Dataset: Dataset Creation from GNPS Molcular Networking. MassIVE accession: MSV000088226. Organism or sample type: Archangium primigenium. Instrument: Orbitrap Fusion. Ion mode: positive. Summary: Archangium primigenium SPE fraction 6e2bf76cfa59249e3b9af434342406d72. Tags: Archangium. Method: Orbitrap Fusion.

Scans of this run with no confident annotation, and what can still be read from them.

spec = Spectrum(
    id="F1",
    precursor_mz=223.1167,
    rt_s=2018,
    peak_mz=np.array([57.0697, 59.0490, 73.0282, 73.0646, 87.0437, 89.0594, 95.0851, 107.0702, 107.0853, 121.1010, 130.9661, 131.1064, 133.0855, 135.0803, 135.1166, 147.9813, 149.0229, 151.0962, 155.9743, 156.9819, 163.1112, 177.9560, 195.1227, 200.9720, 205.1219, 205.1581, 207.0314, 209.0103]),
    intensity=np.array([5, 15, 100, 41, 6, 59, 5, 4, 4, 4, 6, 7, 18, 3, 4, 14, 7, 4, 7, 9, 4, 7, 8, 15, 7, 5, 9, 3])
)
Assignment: Tentatively 2-[2-[2-(2-hydroxyethoxy)ethoxy]ethoxy]ethyl formate, O=COCCOCCOCCOCCO (C9H18O6, [M+H]+).
Peak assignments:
57.0697 = C4H9+
59.0490 = C3H7O+
73.0282 = C3H5O2+
73.0646 = C4H9O+
87.0437 = C4H7O2+
89.0594 = C4H9O2+
95.0851 = C7H11+
107.0853 = C8H11+
131.1064 = C7H15O2+
195.1227 = C8H19O5+
Candidates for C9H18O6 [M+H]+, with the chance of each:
2-[2-[2-(2-hydroxyethoxy)ethoxy]ethoxy]ethyl formate, O=COCCOCCOCCOCCO (0.50)
none of these (0.50)

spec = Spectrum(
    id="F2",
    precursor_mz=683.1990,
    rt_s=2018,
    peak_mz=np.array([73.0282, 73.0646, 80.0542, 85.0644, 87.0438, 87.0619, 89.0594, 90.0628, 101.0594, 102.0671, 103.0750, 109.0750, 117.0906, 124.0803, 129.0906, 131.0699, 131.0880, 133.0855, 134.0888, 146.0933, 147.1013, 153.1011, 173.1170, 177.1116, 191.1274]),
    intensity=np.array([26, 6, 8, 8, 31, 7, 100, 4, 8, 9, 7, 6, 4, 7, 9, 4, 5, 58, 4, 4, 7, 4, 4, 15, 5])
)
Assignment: Small ions: 147.1013 C7H15O3+, 129.0906 C7H13O2+, 103.0750 C5H11O2+, 101.0594 C5H9O2+, 89.0594 C4H9O2+, 87.0438 C4H7O2+, 85.0644 C5H9O+, 73.0646 C4H9O+, 73.0282 C3H5O2+. Ranked ion formulas (unconfirmed): C27H39O20+ (score 0.42, explains 79%).

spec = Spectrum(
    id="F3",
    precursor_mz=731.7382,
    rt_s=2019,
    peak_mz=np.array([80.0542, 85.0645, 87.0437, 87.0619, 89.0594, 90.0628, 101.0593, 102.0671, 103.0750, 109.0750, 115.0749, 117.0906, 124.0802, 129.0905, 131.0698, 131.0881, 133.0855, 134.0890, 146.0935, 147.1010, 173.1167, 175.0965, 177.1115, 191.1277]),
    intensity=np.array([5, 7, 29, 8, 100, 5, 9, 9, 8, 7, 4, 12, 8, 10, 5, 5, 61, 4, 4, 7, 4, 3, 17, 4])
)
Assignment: Small ions: 147.1010 C7H15O3+, 129.0905 C7H13O2+, 117.0906 C6H13O2+, 103.0750 C5H11O2+, 101.0593 C5H9O2+, 89.0594 C4H9O2+, 87.0437 C4H7O2+, 85.0645 C5H9O+.

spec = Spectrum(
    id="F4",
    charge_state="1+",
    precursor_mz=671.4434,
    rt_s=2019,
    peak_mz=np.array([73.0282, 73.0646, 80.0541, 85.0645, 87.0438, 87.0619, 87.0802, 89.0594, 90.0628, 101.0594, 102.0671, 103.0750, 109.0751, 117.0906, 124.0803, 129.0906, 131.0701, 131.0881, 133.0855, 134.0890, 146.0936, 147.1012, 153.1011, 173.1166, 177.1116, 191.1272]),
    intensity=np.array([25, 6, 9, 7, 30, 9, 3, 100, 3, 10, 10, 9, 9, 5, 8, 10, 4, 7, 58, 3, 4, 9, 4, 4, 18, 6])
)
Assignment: Small ions: 147.1012 C7H15O3+, 129.0906 C7H13O2+, 117.0906 C6H13O2+, 103.0750 C5H11O2+, 101.0594 C5H9O2+, 89.0594 C4H9O2+, 87.0438 C4H7O2+, 85.0645 C5H9O+, 73.0646 C4H9O+, 73.0282 C3H5O2+.

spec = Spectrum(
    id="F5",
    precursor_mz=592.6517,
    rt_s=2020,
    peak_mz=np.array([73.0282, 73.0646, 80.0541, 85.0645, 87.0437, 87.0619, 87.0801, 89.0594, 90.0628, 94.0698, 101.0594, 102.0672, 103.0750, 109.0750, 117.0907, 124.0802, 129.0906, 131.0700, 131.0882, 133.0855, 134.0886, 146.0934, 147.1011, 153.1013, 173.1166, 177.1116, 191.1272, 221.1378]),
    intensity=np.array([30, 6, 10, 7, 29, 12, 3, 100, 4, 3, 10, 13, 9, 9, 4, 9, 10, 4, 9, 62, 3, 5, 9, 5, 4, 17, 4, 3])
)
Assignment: Small ions: 153.1013 C8H13N2O+, 147.1011 C7H15O3+, 129.0906 C7H13O2+, 103.0750 C5H11O2+, 101.0594 C5H9O2+, 89.0594 C4H9O2+, 87.0437 C4H7O2+, 85.0645 C5H9O+, 73.0646 C4H9O+, 73.0282 C3H5O2+.

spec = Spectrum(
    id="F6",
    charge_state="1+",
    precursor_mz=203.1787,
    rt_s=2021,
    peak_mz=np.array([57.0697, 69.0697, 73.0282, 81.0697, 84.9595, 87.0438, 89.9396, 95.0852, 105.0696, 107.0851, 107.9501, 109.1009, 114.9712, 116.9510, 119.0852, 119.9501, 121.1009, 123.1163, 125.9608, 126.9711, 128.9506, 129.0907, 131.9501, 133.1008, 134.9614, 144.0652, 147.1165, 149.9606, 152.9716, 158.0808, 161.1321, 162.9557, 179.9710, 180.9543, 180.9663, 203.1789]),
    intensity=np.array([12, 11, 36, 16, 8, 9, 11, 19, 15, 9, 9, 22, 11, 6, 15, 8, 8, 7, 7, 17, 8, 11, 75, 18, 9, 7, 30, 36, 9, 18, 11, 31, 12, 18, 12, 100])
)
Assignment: Ion formula C15H23+; adduct and structure open. Some main peaks are unassigned, so the spectrum may be mixed.

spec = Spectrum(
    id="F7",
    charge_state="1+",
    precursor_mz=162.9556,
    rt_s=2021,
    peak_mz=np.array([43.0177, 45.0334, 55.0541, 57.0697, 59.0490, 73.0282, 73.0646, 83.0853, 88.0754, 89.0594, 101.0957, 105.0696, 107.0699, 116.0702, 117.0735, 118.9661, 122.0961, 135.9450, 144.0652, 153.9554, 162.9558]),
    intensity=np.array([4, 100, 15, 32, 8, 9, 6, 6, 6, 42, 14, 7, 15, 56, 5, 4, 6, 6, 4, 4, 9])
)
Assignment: No confident match or formula.

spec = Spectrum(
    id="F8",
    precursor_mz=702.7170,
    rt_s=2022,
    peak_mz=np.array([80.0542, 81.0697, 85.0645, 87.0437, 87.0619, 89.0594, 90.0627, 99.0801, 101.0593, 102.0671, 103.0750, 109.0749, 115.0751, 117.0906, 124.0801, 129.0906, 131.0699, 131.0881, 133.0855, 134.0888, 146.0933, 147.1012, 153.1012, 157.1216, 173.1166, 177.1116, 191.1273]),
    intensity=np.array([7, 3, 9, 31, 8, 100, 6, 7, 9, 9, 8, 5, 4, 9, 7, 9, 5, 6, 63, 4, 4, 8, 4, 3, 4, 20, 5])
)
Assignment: Small ions: 147.1012 C7H15O3+, 129.0906 C7H13O2+, 117.0906 C6H13O2+, 103.0750 C5H11O2+, 101.0593 C5H9O2+, 99.0801 C6H11O+, 89.0594 C4H9O2+, 87.0437 C4H7O2+, 85.0645 C5H9O+.

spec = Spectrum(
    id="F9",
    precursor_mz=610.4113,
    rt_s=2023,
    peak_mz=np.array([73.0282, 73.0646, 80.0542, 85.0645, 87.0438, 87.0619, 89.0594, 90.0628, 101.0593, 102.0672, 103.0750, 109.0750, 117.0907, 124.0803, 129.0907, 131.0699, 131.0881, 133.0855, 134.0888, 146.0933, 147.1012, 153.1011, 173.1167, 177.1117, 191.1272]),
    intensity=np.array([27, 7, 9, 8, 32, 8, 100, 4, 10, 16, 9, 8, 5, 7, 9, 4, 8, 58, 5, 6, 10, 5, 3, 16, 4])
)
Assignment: Small ions: 147.1012 C7H15O3+, 129.0907 C7H13O2+, 117.0907 C6H13O2+, 103.0750 C5H11O2+, 101.0593 C5H9O2+, 89.0594 C4H9O2+, 87.0438 C4H7O2+, 85.0645 C5H9O+, 73.0646 C4H9O+, 73.0282 C3H5O2+.

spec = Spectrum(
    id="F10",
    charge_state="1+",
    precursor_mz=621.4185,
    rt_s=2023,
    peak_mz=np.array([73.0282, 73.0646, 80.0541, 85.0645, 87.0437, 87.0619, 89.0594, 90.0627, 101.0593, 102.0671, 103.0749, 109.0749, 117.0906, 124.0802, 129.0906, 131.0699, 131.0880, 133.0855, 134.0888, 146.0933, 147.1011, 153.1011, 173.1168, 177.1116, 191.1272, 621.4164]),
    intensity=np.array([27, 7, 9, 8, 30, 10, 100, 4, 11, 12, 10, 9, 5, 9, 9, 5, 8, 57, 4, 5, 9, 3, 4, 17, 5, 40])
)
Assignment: Ion formula probably C30H62NaO11+. This ion alone may not settle the call.
Peak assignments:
73.0282 = C3H5O2+
73.0646 = C4H9O+
85.0645 = C5H9O+
87.0437 = C4H7O2+
89.0594 = C4H9O2+
101.0593 = C5H9O2+
103.0749 = C5H11O2+
117.0906 = C6H13O2+
129.0906 = C7H13O2+
131.0699 = C6H11O3+
147.1011 = C7H15O3+
177.1116 = C8H17O4+
191.1272 = C9H19O4+
621.4164 = C30H62NaO11+ (precursor)

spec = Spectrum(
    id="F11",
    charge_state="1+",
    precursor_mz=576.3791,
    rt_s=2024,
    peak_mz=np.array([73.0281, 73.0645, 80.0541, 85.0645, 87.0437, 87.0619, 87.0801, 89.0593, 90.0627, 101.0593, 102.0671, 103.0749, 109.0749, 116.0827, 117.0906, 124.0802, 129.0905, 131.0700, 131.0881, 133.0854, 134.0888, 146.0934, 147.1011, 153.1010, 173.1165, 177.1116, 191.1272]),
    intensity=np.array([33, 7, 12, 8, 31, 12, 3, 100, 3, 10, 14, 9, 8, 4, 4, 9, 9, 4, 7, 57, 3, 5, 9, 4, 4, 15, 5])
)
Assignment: Small ions: 147.1011 C7H15O3+, 129.0905 C7H13O2+, 103.0749 C5H11O2+, 101.0593 C5H9O2+, 89.0593 C4H9O2+, 87.0437 C4H7O2+, 85.0645 C5H9O+, 73.0645 C4H9O+, 73.0281 C3H5O2+.

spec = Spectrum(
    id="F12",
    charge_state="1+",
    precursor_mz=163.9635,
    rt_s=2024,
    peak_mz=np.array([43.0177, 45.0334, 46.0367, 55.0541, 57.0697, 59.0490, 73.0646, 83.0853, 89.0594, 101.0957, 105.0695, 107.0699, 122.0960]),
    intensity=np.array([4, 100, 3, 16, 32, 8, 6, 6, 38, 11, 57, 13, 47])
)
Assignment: Not annotated.

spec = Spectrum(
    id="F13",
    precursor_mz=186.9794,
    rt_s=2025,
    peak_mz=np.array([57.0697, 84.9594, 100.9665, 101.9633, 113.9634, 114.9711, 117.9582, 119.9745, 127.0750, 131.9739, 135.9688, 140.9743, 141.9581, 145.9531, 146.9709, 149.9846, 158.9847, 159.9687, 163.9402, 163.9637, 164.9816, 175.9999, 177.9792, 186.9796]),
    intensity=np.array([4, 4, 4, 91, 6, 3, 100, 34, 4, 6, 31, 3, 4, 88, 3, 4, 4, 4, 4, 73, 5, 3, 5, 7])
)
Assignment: Reads as inorganic or metal-containing ion.

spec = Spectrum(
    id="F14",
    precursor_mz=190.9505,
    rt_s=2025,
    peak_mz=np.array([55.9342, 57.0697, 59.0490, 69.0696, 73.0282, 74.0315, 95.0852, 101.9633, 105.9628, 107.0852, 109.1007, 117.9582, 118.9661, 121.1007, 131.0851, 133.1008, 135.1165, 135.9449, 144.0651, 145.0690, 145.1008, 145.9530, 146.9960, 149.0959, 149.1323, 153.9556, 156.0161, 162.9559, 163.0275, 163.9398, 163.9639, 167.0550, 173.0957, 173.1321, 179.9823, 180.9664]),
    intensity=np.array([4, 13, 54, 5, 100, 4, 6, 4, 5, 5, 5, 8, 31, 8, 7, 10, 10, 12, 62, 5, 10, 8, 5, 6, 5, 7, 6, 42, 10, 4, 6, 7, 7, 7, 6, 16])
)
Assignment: Precursor loses CO to 162.9559.

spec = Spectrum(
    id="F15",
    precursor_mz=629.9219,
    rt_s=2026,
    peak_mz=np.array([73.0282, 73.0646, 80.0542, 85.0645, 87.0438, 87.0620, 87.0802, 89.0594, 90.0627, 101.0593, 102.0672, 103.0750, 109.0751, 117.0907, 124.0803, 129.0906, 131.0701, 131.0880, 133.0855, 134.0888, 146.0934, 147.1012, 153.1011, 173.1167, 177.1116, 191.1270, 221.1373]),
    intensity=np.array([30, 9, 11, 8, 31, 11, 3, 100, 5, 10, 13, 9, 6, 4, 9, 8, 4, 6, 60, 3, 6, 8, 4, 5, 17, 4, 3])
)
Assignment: Small ions: 147.1012 C7H15O3+, 129.0906 C7H13O2+, 103.0750 C5H11O2+, 101.0593 C5H9O2+, 89.0594 C4H9O2+, 87.0438 C4H7O2+, 85.0645 C5H9O+, 73.0646 C4H9O+, 73.0282 C3H5O2+.

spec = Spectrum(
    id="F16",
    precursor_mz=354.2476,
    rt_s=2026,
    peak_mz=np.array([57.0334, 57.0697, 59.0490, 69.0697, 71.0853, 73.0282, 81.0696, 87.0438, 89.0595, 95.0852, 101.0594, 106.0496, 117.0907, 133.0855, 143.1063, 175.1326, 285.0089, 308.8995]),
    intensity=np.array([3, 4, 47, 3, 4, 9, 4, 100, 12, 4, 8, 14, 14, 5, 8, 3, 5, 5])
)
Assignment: Ion formula probably C16H36NO7+.
Peak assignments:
59.0490 = C3H7O+
73.0282 = C3H5O2+
87.0438 = C4H7O2+
89.0595 = C4H9O2+
95.0852 = C7H11+
101.0594 = C5H9O2+
117.0907 = C6H13O2+
143.1063 = C8H15O2+
